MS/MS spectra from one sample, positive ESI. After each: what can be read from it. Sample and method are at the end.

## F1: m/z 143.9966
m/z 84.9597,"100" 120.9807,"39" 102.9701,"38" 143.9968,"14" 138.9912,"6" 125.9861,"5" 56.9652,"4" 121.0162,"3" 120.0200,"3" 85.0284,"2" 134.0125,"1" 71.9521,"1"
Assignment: Likely inorganic or metal-containing ion. RT 0.2 min.

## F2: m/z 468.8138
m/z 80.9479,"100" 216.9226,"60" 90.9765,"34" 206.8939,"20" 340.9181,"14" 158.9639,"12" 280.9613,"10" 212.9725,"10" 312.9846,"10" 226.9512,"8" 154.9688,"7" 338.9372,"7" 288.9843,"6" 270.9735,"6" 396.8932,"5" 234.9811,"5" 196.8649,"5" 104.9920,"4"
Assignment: Likely inorganic or metal-containing ion. RT 0.3 min.

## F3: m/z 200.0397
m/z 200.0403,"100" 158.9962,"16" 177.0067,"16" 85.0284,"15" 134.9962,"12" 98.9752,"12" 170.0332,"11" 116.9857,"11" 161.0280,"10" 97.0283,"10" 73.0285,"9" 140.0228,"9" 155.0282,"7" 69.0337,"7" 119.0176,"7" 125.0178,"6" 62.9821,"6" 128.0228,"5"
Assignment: Fragments with one fitting formula: 73.0285 C3H5O2+, 69.0337 C4H5O+. RT 0.3 min.

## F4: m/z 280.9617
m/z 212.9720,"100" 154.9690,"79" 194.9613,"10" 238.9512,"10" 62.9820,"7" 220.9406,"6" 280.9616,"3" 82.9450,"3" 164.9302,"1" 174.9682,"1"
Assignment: Likely inorganic or metal-containing ion. RT 0.3 min.

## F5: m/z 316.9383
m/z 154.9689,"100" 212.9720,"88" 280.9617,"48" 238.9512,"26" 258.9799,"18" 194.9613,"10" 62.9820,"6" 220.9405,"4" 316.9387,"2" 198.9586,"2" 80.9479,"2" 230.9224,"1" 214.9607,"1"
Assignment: Likely inorganic or metal-containing ion. RT 0.3 min.

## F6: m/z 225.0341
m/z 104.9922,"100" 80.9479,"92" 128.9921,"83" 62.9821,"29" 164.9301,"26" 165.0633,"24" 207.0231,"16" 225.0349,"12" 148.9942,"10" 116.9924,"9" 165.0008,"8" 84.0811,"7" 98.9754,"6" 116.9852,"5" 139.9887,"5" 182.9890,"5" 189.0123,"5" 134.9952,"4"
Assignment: Mass differences fit H2O to 207.0231, C6H10O5 to 62.9821. RT 0.3 min.

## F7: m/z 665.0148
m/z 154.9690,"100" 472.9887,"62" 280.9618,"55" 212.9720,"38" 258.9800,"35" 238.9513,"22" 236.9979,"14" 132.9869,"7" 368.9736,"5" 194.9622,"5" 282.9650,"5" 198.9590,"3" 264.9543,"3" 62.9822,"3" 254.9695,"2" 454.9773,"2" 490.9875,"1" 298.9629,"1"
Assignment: Likely inorganic or metal-containing ion. RT 0.4 min.

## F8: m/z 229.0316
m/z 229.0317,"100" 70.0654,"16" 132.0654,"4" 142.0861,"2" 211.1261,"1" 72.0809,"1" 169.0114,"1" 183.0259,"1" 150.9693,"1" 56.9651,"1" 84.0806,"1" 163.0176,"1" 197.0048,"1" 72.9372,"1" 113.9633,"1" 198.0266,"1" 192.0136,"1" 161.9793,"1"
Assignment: Not annotated. RT 0.5 min.

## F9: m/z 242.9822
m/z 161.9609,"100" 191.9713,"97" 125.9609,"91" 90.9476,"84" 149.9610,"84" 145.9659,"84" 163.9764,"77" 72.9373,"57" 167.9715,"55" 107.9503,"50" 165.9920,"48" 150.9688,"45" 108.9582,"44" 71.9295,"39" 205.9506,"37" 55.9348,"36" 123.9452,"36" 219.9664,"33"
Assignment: Likely inorganic or metal-containing ion. RT 0.5 min.

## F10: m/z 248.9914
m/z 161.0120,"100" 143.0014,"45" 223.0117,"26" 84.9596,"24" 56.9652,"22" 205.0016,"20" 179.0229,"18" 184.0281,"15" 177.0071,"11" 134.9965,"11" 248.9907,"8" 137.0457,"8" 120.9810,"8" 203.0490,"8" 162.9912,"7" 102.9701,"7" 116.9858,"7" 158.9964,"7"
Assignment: Likely calcium adduct ion: CaC6H9O8+. RT 0.6 min.

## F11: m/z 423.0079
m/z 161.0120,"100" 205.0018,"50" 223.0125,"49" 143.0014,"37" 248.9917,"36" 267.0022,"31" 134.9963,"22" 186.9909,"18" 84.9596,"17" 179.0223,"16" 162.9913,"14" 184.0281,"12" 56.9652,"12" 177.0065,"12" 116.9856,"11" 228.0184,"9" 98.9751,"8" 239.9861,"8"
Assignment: Likely metal adduct ion. RT 0.8 min.

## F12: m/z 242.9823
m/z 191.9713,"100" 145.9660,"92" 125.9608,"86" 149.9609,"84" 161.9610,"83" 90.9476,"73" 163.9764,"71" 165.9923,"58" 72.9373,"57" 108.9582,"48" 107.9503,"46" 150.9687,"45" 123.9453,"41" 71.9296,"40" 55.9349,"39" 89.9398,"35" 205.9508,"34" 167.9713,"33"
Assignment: Likely inorganic or metal-containing ion. RT 0.9 min.

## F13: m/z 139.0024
m/z 68.9974,"100"[C3HO2+ (C3H2O2 lost)] 111.0076,"54"[C5H3O3+ (CO lost)] 113.9636,"20" 72.9373,"17" 131.9743,"15" 129.0181,"11" 90.9477,"10" 56.9652,"9" 115.9701,"9" 139.0021,"5"[precursor] 55.0183,"4" 108.9581,"4" 56.9426,"3" 116.9719,"3" 121.0282,"2" 67.0182,"1" 55.9348,"1"
Assignment: Composition C6H3O4+; not identified further. A better scan would help confirm this. RT 1.1 min.
Structure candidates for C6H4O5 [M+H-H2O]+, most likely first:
  4-hydroxy-6-oxopyran-3-carboxylic acid, O=C(O)c1coc(=O)cc1O, p=0.04
  2-hydroxy-6-oxopyran-4-carboxylic acid, O=C(O)c1cc(O)oc(=O)c1, p=0.04
  4-hydroxy-6-oxopyran-2-carboxylic acid, O=C(O)c1cc(O)cc(=O)o1, p=0.03
  not listed, p=0.89

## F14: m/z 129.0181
m/z 68.9974,"100"[C3HO2+ (C2H4O2 lost)] 129.0182,"14"[precursor] 123.9657,"12" 87.0077,"6"[C3H3O3+ (C2H2O lost)] 69.9341,"6" 105.9551,"5" 70.9419,"3" 111.0075,"3" 56.9651,"3" 118.9674,"2" 87.9447,"2" 51.9406,"2" 83.0608,"2" 111.9680,"2" 59.9305,"2"
Assignment: Ion formula probably C5H5O4+. This spectrum alone may not be enough to confirm it. RT 1.6 min.
Structure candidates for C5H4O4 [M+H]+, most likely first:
  4,5-dihydroxypyran-2-one, O=c1cc(O)c(O)co1, p=0.09
  2-methylidene-1,3-dioxane-4,6-dione, C=C1OC(=O)CC(=O)O1, p=0.03
  O=C1C=C(O)OC(=O)C1 (in silico), p=0.03
  not listed, p=0.85

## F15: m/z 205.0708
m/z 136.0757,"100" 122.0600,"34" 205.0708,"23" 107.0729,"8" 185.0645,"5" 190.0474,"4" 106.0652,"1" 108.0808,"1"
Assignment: Fragments with one fitting formula: 136.0757 C8H10NO+, 122.0600 C7H8NO+. RT 1.7 min.

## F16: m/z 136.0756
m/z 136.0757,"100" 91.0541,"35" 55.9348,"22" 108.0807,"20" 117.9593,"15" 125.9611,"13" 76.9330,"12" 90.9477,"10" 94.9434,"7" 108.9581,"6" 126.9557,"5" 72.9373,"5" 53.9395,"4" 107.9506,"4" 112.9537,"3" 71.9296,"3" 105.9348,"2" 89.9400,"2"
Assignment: Ion formula probably C8H10NO+. This spectrum alone may not be enough to confirm it. RT 1.7 min.

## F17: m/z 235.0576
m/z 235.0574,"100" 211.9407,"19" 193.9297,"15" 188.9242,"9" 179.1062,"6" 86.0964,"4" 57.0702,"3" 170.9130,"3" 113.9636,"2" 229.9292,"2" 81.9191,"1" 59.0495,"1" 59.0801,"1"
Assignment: Fragments with one fitting formula: 86.0964 C5H12N+, 59.0495 C3H7O+, 57.0702 C4H9+. RT 2.8 min.

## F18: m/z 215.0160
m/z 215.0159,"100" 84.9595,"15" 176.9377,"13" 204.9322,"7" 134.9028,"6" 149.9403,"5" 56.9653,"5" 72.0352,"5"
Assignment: Likely inorganic or metal-containing ion. RT 3.0 min.

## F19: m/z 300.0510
m/z 300.0509,"100"[precursor] 221.0657,"73"[C9H12NNaO4+•] 204.0629,"19"[C9H11NNaO3+ (CH4O3S lost)] 152.0704,"18"[C8H10NO2+ (C2H5NaO4S lost)] 220.0579,"11"[C9H11NNaO4+ (CH4O2S lost)] 236.0526,"7"[C9H11NNaO5+ (CH4OS lost)] 281.9362,"3" 80.0395,"2" 178.1207,"2" 67.9931,"2"
Assignment: Ion formula probably C10H15NNaO6S+. RT 3.1 min.

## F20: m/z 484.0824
m/z 198.0314,"100"[C9H9ClNO2+] 308.0503,"75"[C15H15ClNO2S+ (C6H8O6 lost)] 152.0259,"20"[C8H7ClN+] 170.0365,"11"[C8H9ClNO+] 169.0049,"7"[C8H6ClO2+]
Assignment: Likely O=C(O)C1OC(OC(=O)C(c2ccccc2Cl)N2CCc3sccc3C2)C(O)C(O)C1O or a close isomer (C21H22ClNO8S, [M+H]+). Class: Organooxygen compounds. RT 3.6 min.
Structure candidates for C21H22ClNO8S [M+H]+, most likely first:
  O=C(O)C1OC(OC(=O)C(c2ccccc2Cl)N2CCc3sccc3C2)C(O)C(O)C1O, p=0.73
  not listed, p=0.27

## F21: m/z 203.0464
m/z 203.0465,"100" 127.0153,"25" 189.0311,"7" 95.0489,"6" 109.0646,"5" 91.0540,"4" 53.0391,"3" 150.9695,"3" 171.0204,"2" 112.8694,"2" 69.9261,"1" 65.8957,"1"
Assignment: Formula candidates: C8H12O4P+ 0.65. The first would be C8H11O4P as [M+H]+. Assuming C8H12O4P+: fragments: 189.0311 C7H10O4P+, 171.0204 C7H8O3P+, 127.0153 C2H8O4P+, 109.0646 C7H9O+, 95.0489 C6H7O+, 91.0540 C7H7+, 53.0391 C4H5+. RT 3.7 min.

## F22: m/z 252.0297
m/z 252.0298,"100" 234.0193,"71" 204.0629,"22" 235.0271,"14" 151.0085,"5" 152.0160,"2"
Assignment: Formula candidates: C9H11NNaO4S+ 0.32. Mass differences fit H2O to 234.0193. RT 3.7 min.

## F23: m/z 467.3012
m/z 155.1177,"100"[C8H15N2O+] 183.1126,"63"[C9H15N2O2+] 285.1958,"55"[C18H25N2O+ (C9H14N2O2 lost)] 268.1693,"32"[C18H22NO+ (C9H17N3O2 lost)] 250.1588,"14"[C18H20N+] 120.0806,"4" 117.0698,"3"
Assignment: [M+H]+ of C27H38N4O3; best candidate, uncertain: CC(C)C(C(=O)NC(Cc1ccccc1)CC(O)C(N)Cc1ccccc1)N1CCCNC1=O. RT 3.7 min.
Structure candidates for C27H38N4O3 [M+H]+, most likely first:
  CC(C)C(C(=O)NC(Cc1ccccc1)CC(O)C(N)Cc1ccccc1)N1CCCNC1=O, p=0.56
  not listed, p=0.44

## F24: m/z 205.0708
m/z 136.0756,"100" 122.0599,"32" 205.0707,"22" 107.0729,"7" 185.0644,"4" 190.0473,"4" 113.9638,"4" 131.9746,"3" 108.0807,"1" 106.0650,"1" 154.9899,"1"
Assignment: Fragments with one fitting formula: 136.0756 C8H10NO+, 122.0599 C7H8NO+. RT 3.9 min.

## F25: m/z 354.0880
m/z 119.0603,"100"[C7H7N2+ from *c1nc2ccccc2[nH]1] 354.0881,"94"[precursor] 236.0349,"76"[C9H9F3NOS+ from *SCc1nccc(OCC(F)(F)F)c1C] 321.1081,"24"[C16H14F3N3O+•] 204.0629,"6"[C9H9F3NO+ from *Cc1nccc(OCC(F)(F)F)c1C] 205.0713,"5" 320.1003,"4"[C16H13F3N3O+ (H2S lost)] 106.0650,"4" 136.0755,"3" 222.0738,"3" 238.0972,"3" 252.1140,"1" 237.0886,"1" 131.0605,"1" 204.0802,"1"
Assignment: [M+H]+ of C16H14F3N3OS, probably Cc1c(OCC(F)(F)F)ccnc1CSc1nc2ccccc2[nH]1. Class: Benzimidazoles. RT 3.9 min.
Structure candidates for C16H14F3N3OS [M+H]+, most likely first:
  Cc1c(OCC(F)(F)F)ccnc1CSc1nc2ccccc2[nH]1, p=0.82
  not listed, p=0.18

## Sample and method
Organism: Homo sapiens
Instrument: Q Exactive
Study design: Plasma and cerebrospinal fluid from people with HIV-associated neurocognitive disorder were analysed on a Q Exactive with three different LC columns (C8, C18, polar C18). The design is a column comparison test rather than a biological comparison.
Preparation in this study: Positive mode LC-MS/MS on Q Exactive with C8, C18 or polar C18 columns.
Sample: method: positive mode, C18 column, Q Exactive
Study: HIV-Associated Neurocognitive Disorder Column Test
